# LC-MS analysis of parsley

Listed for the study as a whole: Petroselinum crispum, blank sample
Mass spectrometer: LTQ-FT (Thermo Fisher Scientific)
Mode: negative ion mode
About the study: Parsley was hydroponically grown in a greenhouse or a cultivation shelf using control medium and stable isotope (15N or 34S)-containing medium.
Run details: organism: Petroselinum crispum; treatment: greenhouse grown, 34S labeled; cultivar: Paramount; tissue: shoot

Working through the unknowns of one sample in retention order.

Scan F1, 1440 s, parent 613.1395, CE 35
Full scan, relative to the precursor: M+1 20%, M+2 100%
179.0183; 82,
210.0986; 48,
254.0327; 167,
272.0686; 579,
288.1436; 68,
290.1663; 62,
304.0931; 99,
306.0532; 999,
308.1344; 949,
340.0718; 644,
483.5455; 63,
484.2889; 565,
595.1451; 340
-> Best ion formula, uncertain: C20H30N4O16P-.
Peaks:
  210.0986 = C7H16NO6-
  254.0327 = C9H9N3O4P-
  290.1663 = C19H20N3-
  308.1344 = C12H22NO8-
Chance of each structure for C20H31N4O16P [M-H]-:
  CMP-N-acetyl-beta-neuraminate, CC(=O)NC1C(O)CC(OP(=O)(O)OCC2OC(n3ccc(N)nc3=O)C(O)C2O)(C(=O)O)OC1C(O)C(O)CO: 29%
  none of these: 71%

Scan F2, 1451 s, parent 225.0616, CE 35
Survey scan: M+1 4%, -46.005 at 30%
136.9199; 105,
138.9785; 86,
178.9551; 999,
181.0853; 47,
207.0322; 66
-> Best ion formula, uncertain: C7H13O8-. Some main peaks are unassigned, so the spectrum may be mixed.

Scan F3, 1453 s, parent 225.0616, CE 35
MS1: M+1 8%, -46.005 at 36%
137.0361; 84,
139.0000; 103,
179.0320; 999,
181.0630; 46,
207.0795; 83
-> Best ion formula, uncertain: C7H13O8-. This scan alone may not settle the call. Some main peaks are unassigned, so the spectrum may be mixed.

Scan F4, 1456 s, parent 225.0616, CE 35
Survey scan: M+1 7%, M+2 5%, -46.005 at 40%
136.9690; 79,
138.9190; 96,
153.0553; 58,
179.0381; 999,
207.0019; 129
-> Best ion formula, uncertain: C7H13O8-. This scan alone may not settle the call. Some main peaks are unassigned, so the spectrum may be mixed.

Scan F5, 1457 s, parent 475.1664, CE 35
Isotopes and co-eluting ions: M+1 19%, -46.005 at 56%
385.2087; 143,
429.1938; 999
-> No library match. Tentative formulas, best first: C25H26F3N2O2S- (53% of fragment height); C28H28FN2S2- (60% of fragment height).

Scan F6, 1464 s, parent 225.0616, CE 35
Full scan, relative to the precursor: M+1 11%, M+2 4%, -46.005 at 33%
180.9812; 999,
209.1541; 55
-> Best ion formula, uncertain: C7H13O8-. This scan alone may not settle the call. Some main peaks are unassigned, so the spectrum may be mixed.

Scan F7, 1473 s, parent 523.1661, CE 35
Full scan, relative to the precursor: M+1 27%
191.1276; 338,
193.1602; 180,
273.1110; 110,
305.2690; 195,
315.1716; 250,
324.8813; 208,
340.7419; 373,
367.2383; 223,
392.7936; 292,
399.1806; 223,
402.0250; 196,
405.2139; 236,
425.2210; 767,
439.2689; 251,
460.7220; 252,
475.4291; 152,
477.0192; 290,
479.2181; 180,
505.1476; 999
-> Best ion formula, uncertain: C19H30F3O13-. This ion alone may not settle the call. Some main peaks are unassigned, so the spectrum may be mixed.

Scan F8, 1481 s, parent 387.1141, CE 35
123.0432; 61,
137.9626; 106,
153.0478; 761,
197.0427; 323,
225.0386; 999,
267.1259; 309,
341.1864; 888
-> Best ion formula, uncertain: C13H23O13-. This ion alone may not settle the call. Some main peaks are unassigned, so the spectrum may be mixed. The spectrum may be mixed.

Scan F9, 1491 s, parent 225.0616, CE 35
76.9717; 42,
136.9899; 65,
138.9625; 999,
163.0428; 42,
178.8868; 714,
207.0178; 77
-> Best ion formula, uncertain: C7H13O8-. This scan alone may not settle the call. Some main peaks are unassigned, so the spectrum may be mixed. The spectrum may be mixed.

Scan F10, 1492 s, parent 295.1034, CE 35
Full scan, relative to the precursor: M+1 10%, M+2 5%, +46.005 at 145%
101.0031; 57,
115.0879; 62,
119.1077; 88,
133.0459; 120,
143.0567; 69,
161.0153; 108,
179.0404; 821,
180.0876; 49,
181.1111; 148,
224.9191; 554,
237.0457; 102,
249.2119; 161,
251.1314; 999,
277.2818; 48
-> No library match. Formula: undetermined.

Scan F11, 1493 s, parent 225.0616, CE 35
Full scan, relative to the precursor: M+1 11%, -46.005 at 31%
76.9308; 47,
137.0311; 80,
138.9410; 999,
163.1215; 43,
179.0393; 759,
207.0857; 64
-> Best ion formula, uncertain: C7H13O8-. This scan alone may not settle the call. Some main peaks are unassigned, so the spectrum may be mixed.

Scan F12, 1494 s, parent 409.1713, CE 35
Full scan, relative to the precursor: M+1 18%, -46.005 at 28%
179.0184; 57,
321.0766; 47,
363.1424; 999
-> Ion formula C17H29O11-; adduct and structure open. This scan alone may not settle the call. Some main peaks are unassigned, so the spectrum may be mixed.

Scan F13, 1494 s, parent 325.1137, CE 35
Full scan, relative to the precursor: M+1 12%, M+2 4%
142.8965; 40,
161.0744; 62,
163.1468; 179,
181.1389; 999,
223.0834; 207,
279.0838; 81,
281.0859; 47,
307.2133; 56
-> Best ion formula, uncertain: C12H21O10-. This scan alone may not settle the call. Some main peaks are unassigned, so the spectrum may be mixed.

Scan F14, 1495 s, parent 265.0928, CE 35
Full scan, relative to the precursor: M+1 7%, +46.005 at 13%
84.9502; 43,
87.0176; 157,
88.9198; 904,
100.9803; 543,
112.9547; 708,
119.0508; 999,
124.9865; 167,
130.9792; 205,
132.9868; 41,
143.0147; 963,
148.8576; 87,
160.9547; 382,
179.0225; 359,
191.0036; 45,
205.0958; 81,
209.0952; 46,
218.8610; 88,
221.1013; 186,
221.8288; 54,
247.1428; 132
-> Best ion formula, uncertain: C10H17O8-. Some main peaks are unassigned, so the spectrum may be mixed.

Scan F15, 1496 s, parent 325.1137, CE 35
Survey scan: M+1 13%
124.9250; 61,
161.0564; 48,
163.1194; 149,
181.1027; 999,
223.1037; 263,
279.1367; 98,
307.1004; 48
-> Best ion formula, uncertain: C12H21O10-. This scan alone may not settle the call. Some main peaks are unassigned, so the spectrum may be mixed.

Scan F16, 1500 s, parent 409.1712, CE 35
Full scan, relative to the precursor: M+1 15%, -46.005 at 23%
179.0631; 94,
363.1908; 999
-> Ion formula C17H29O11-; adduct and structure open. This scan alone may not settle the call. Some main peaks are unassigned, so the spectrum may be mixed.

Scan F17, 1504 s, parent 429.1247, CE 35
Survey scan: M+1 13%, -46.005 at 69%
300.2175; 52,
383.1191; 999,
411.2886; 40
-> Best ion formula, uncertain: C15H25O14-.
Peaks:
  383.1191 = C14H23O12- (CH2O2 lost)

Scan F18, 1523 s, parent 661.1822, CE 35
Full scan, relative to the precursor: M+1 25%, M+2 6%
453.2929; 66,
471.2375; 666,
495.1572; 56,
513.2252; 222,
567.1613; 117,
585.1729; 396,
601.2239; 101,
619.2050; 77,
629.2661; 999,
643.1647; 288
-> Best ion formula, uncertain: C22H36F3O19-. This ion alone may not settle the call. Some main peaks are unassigned, so the spectrum may be mixed.

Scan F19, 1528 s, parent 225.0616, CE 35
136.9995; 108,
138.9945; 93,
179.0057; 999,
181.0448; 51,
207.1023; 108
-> Best ion formula, uncertain: C7H13O8-. This scan alone may not settle the call. Some main peaks are unassigned, so the spectrum may be mixed. The spectrum may be mixed.
